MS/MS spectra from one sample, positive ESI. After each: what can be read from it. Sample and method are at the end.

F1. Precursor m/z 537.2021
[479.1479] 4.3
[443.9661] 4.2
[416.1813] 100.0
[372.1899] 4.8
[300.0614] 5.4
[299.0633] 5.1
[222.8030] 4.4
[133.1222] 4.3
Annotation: Formula candidates: C24H33N4O8S+ 0.15. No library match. Energy setting: 20.

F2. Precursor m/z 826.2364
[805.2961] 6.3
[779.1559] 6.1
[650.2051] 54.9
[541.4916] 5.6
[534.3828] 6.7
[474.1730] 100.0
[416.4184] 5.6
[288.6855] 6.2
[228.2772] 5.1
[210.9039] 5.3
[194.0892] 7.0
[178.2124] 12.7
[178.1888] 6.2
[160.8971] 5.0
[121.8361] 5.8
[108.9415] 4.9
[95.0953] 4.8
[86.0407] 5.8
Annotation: Best ion formula, uncertain: C40H44NO16S+. A better scan would help confirm this. (p = 0.73). Energy setting: 20.
Structure candidates for C40H43NO16S [M+H]+, most likely first: O=C(c1ccc(OCCN2CCCCC2)cc1)c1c(-c2ccc(OC3OC(C(=O)O)C(O)C(O)C3O)cc2)sc2cc(OC3OC(C(=O)O)C(O)C(O)C3O)ccc12 0.07; O=C(c1ccc(OCCN2CCCCC2)cc1)c1c(-c2ccc(O)cc2)sc2cc(OC3OC(C(=O)OC4OC(C(=O)O)C(O)C(O)C4O)C(O)C(O)C3O)ccc12 (in silico) 0.05; O=C(c1ccc(OCCN2CCCCC2)cc1)c1c(-c2ccc(OC3OC(C(=O)OC4OC(C(=O)O)C(O)C(O)C4O)C(O)C(O)C3O)cc2)sc2cc(O)ccc12 (in silico) 0.03; other 0.85
Assigned peaks: 650.2051 C34H36NO10S+; 474.1730 C28H28NO4S+

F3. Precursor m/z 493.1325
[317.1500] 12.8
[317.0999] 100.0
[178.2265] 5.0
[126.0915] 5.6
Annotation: Likely formula C21H26O12 ([M+Na]+, ion C21H26NaO12+). Another ion of the same compound would help confirm this. (p = 0.89). Energy setting: 25.
Assigned peaks: 317.0999 C15H18NaO6+

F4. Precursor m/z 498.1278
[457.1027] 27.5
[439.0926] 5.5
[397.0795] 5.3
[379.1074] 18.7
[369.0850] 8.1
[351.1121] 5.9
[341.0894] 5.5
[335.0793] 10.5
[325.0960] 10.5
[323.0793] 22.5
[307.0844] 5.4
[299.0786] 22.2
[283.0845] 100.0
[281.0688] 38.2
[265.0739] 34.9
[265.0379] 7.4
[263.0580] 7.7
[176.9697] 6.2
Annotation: Probably not a sample metabolite as such: iron adduct ion, FeC17H32NO12+. (p = 0.77). Energy setting: 25.

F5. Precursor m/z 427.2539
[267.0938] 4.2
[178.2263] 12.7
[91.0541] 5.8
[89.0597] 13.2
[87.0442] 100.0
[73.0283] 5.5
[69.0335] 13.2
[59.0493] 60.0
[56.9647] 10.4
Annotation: Best ion formula, uncertain: C19H39O10+. (p = 0.52). Energy setting: 80.
Assigned peaks: 91.0541 C7H7+; 89.0597 C4H9O2+; 87.0442 C4H7O2+; 73.0283 C3H5O2+; 69.0335 C4H5O+; 59.0493 C3H7O+

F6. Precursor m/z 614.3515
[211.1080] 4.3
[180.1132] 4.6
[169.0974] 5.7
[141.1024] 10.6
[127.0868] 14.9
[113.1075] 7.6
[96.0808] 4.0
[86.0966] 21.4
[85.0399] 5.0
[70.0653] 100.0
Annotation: Composition C27H48N7O9+; not identified further. A better scan would help confirm this. (p = 0.97). Energy setting: 80.
Assigned peaks: 211.1080 C10H15N2O3+; 180.1132 C9H14N3O+; 169.0974 C8H13N2O2+; 141.1024 C7H13N2O+; 127.0868 C6H11N2O+; 113.1075 C6H13N2+; 96.0808 C6H10N+; 86.0966 C5H12N+; 85.0399 C3H5N2O+; 70.0653 C4H8N+

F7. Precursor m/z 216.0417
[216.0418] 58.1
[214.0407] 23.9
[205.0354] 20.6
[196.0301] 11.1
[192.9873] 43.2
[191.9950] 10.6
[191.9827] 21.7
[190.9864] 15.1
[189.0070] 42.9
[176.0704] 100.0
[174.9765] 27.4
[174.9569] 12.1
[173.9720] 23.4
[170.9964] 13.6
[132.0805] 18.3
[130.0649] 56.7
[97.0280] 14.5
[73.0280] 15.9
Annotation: Low-mass fragments fit 132.0805 C9H10N+. Formula: undetermined. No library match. Energy setting: 10.

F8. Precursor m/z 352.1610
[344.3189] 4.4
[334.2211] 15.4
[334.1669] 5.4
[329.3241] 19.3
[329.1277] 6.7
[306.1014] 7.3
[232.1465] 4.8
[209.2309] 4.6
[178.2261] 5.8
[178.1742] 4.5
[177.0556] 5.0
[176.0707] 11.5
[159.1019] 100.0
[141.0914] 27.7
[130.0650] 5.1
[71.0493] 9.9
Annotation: Low-mass fragments fit 159.1019 C8H15O3+, 141.0914 C8H13O2+, 130.0650 C9H8N+, 71.0493 C4H7O+. Formula candidates: C14H26NO9+ 0.35. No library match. Energy setting: 20.

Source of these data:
Study organism: Homo sapiens
Data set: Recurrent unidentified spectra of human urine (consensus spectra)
